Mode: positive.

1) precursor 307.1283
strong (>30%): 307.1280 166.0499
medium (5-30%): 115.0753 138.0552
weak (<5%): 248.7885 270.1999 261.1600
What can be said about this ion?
Ion formula probably C15H19N2O5+. This ion alone may not settle the call. Eluted at 3.3 min.
Fragment ions: 115.0753: C6H11O2+; 138.0552: C7H8NO2+; 166.0499: C8H8NO3+; 307.1280: C15H19N2O5+ (precursor)

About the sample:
Species: Zea mays
Acquired on: Q-Exactive
Preparation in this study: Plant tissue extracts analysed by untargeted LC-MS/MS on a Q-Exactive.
Treatment: uninoculated control
Material: root
Time: time point T3
Project: Corn Time Laps II
Tags: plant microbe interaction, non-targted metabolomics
